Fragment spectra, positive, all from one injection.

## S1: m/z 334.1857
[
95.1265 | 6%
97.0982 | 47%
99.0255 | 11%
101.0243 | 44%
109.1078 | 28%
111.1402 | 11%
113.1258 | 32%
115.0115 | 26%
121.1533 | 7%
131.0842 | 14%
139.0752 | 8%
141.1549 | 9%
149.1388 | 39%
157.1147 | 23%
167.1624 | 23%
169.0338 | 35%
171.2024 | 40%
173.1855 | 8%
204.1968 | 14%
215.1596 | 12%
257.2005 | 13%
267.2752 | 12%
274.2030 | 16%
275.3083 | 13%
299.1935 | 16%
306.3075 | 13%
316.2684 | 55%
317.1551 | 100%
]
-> Composition C15H28NO7+; not identified further. This scan alone may not settle the call. Some main peaks are unassigned, so the spectrum may be mixed. Retention time: 3.1 min.

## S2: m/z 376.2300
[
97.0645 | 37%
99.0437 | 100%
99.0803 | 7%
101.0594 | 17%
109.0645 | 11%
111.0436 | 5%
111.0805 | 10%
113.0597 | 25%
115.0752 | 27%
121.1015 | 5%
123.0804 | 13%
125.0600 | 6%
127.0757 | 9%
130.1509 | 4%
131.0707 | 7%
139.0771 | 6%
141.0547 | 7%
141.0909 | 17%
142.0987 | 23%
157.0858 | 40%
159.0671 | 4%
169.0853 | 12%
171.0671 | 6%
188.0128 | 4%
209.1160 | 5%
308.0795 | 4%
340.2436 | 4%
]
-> Ranked ion formulas (unconfirmed): C16H35NNaO7+ 0.69; C18H34NO7+ 0.30. The first would be C16H35NO7 as [M+Na]+. Under C16H35NNaO7+: peaks explained: 169.0853 C9H13O3+, 157.0858 C8H13O3+, 141.0909 C8H13O2+, 141.0547 C7H9O3+, 131.0707 C6H11O3+, 127.0757 C7H11O2+, 125.0600 C7H9O2+, 123.0804 C8H11O+, 121.1015 C9H13+, 115.0752 C6H11O2+, 113.0597 C6H9O2+, 111.0805 C7H11O+, 111.0436 C6H7O2+, 109.0645 C7H9O+, 101.0594 C5H9O2+, 99.0803 C6H11O+, 99.0437 C5H7O2+, 97.0645 C6H9O+. Retention time: 3.1 min.

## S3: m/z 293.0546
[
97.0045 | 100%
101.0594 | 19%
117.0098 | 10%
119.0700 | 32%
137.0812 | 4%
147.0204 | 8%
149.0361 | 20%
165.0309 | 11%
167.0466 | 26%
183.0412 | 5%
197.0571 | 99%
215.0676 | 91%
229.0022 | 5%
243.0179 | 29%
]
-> Likely inorganic or metal-containing ion. This scan alone may not settle the call. Retention time: 2.4 min.

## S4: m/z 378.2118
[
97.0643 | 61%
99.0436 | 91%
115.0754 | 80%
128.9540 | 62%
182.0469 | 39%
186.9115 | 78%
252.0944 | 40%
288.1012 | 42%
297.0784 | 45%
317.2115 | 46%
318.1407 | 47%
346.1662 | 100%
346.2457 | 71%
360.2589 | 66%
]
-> Ion formula probably C17H32NO8+. This ion alone may not settle the call. Retention time: 2.7 min.

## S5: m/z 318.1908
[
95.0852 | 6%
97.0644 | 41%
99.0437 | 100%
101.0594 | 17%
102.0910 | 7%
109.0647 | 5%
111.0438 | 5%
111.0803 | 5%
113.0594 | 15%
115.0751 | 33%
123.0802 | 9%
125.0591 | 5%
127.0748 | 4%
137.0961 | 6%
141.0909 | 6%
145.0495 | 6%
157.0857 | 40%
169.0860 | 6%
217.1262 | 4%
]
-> C15H28NO6+; most likely C15H24O6 as [M+NH4]+. No structure assigned. Retention time: 3.1 min.
Peak formulas, by exact mass: 169.0860: C9H13O3+; 157.0857: C8H13O3+; 145.0495: C6H9O4+; 141.0909: C8H13O2+; 137.0961: C9H13O+; 127.0748: C7H11O2+; 125.0591: C7H9O2+; 123.0802: C8H11O+; 115.0751: C6H11O2+; 113.0594: C6H9O2+; 111.0803: C7H11O+; 111.0438: C6H7O2+; 109.0647: C7H9O+; 101.0594: C5H9O2+; 99.0437: C5H7O2+; 97.0644: C6H9O+; 95.0852: C7H11+
Candidates for C15H24O6 [M+NH4]+, with the chance of each: 0.11 CC=COC1C(C2COC(C)(C)O2)OC2OC(C)(C)OC21; 0.89 something else

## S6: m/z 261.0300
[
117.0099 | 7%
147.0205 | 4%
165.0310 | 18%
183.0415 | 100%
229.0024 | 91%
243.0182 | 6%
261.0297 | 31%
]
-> Likely metal adduct ion. Retention time: 2.5 min.

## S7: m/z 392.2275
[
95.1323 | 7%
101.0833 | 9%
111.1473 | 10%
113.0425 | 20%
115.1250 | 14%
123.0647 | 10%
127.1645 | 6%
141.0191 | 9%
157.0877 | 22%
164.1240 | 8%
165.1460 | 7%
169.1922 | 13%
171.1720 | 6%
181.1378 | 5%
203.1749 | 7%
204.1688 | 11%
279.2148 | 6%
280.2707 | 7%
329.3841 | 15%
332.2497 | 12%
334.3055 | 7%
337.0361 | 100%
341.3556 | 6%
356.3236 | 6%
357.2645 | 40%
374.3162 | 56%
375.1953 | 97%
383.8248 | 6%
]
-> Ion formula probably C19H30N5O4+. This scan alone may not settle the call. Some main peaks are unassigned, so the spectrum may be mixed. Retention time: 3.1 min.

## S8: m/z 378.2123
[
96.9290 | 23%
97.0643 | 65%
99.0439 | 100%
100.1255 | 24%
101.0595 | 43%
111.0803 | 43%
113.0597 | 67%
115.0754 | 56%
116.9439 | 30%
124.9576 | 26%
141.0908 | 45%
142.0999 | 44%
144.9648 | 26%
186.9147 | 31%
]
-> Low-mass fragments fit 141.0908 C8H13O2+, 115.0754 C6H11O2+, 113.0597 C6H9O2+, 111.0803 C7H11O+. Ranked ion formulas (unconfirmed): C17H32NO8+ 0.18. Retention time: 2.8 min.

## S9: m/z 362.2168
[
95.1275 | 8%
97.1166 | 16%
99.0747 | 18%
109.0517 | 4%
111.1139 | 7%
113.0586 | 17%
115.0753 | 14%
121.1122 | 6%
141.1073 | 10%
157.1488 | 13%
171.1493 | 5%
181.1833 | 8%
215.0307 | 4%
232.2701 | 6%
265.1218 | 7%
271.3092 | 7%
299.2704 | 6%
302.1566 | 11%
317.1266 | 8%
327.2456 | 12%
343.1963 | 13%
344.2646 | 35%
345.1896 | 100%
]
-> C17H32NO7+; most likely C17H28O7 as [M+NH4]+. No structure assigned. This scan alone may not settle the call. Retention time: 2.9 min.
Peak formulas, by exact mass: 345.1896: C17H29O7+ loss of NH3; 115.0753: C6H11O2+; 113.0586: C6H9O2+

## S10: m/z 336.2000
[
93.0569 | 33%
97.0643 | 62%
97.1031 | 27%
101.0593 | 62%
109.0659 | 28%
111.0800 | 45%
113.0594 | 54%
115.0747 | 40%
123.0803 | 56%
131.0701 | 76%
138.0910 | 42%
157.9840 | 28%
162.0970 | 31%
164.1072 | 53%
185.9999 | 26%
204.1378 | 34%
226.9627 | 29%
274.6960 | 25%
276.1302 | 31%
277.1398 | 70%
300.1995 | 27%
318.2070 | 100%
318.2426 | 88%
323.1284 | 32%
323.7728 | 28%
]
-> Ion formula probably C15H30NO7+. This ion alone may not settle the call. Retention time: 3.1 min.

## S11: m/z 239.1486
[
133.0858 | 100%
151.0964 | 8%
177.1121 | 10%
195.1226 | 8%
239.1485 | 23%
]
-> Likely pentaethylene glycol, OCCOCCOCCOCCOCCO (C10H22O6, [M+H]+). Likely class: Organooxygen compounds. Retention time: 2.5 min.
Peak formulas, by exact mass: 239.1485: C10H23O6+ precursor; 195.1226: C8H19O5+ loss of C2H4O; 177.1121: C8H17O4+ from *CCOCCOCCOCCO; 151.0964: C6H15O4+ from *OCCOCCOCCO; 133.0858: C6H13O3+ from *CCOCCOCCO
Candidates for C10H22O6 [M+H]+, with the chance of each: 0.89 pentaethylene glycol, OCCOCCOCCOCCOCCO; 0.11 something else

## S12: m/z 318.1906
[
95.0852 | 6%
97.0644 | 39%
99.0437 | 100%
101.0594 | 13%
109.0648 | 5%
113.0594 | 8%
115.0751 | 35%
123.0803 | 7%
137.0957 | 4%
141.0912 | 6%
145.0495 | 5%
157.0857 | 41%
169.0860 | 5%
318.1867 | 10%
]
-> C15H28NO6+; most likely C15H24O6 as [M+NH4]+. No structure assigned. Retention time: 2.9 min.
Peak formulas, by exact mass: 169.0860: C9H13O3+; 157.0857: C8H13O3+; 145.0495: C6H9O4+; 141.0912: C8H13O2+; 137.0957: C9H13O+; 123.0803: C8H11O+; 115.0751: C6H11O2+; 113.0594: C6H9O2+; 109.0648: C7H9O+; 101.0594: C5H9O2+; 99.0437: C5H7O2+; 97.0644: C6H9O+; 95.0852: C7H11+
Candidates for C15H24O6 [M+NH4]+, with the chance of each: 0.11 CC=COC1C(C2COC(C)(C)O2)OC2OC(C)(C)OC21; 0.89 something else

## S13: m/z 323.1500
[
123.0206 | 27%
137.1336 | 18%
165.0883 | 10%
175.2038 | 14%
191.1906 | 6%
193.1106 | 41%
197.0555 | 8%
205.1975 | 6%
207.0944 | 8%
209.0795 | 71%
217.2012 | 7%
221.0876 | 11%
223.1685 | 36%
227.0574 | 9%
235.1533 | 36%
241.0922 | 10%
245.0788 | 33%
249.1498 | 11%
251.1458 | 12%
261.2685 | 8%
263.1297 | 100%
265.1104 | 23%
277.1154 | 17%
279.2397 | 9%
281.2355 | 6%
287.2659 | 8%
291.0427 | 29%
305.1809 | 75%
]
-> Mass differences fit C2H4O2 to 263.1297, C2H2O3 to 249.1498. Retention time: 2.7 min.

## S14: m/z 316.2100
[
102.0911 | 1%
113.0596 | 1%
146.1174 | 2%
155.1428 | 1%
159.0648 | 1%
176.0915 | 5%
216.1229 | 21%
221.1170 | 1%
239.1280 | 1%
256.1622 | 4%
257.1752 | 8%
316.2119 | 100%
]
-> C16H30NO5+; most likely C16H29NO5 as [M+H]+. No structure assigned. Retention time: 3.2 min.
Peak formulas, by exact mass: 316.2119: C16H30NO5+ precursor; 257.1752: C14H25O4+ loss of C2H5NO; 239.1280: C13H19O4+ loss of C3H11NO; 221.1170: C13H17O3+ loss of C3H13NO2; 216.1229: C10H18NO4+; 176.0915: C7H14NO4+; 159.0648: C7H11O4+; 155.1428: C10H19O+; 146.1174: C7H16NO2+; 113.0596: C6H9O2+; 102.0911: C5H12NO+
Candidates for C16H29NO5 [M+H]+, with the chance of each: 0.37 COC(=O)CCC(=O)OCCN1C(C)(C)CC(O)CC1(C)C; 0.17 C=C(CC(=O)OC)OOCCN1C(C)(C)CC(O)CC1(C)C; 0.46 something else

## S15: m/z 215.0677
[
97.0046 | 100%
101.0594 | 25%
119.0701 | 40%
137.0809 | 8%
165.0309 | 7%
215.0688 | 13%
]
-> Ion formula probably C6H16O6P+. Likely class: Organic phosphonic acids and derivatives. Retention time: 2.5 min.
Peak formulas, by exact mass: 215.0688: C6H16O6P+ precursor; 165.0309: C5H10O4P+ loss of CH6O2; 119.0701: C5H11O3+ loss of CH5O3P; 101.0594: C5H9O2+; 97.0046: CH6O3P+

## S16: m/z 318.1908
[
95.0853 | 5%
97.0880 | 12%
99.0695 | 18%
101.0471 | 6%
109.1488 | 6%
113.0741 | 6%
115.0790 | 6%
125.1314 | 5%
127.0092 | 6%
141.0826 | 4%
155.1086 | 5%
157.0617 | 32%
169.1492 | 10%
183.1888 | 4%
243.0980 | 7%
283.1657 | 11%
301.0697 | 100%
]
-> Composition C15H28NO6+; not identified further. This scan alone may not settle the call. Some main peaks are unassigned, so the spectrum may be mixed. Retention time: 3.1 min.

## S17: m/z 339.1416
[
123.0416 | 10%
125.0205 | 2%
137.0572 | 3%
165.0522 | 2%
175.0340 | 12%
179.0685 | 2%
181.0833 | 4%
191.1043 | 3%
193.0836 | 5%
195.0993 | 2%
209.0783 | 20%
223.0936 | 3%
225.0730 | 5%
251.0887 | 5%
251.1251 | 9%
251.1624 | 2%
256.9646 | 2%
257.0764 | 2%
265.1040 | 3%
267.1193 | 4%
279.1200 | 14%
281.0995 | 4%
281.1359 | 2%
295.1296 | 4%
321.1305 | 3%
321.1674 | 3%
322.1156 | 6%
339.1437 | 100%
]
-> Mass differences fit NH3 to 322.1156, H2O to 321.1305, C2H4O2 to 279.1200, C6H10O4 to 193.0836. Ranked ion formulas (unconfirmed): C16H20N4NaO3+ 0.22. Retention time: 2.8 min.

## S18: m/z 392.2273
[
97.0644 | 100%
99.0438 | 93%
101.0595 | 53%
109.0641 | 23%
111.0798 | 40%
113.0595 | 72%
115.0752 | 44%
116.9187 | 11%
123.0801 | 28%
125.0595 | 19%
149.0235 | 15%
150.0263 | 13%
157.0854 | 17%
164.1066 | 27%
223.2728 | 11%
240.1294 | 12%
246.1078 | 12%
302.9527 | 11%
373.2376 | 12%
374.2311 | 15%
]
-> Ion formula probably C18H34NO8+. Retention time: 2.9 min.
Peak formulas, by exact mass: 164.1066: C10H14NO+; 157.0854: C8H13O3+; 149.0235: C8H5O3+; 125.0595: C7H9O2+; 123.0801: C8H11O+; 115.0752: C6H11O2+; 113.0595: C6H9O2+; 111.0798: C7H11O+; 109.0641: C7H9O+; 101.0595: C5H9O2+; 99.0438: C5H7O2+; 97.0644: C6H9O+

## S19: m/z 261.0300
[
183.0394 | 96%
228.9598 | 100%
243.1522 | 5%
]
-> Likely metal adduct ion. This scan alone may not settle the call. Retention time: 2.5 min.

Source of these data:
Acquired on: LTQ Velos ETD
Method: LC-MS/MS lipidomics, positive mode
Run type: pooled QC
Project: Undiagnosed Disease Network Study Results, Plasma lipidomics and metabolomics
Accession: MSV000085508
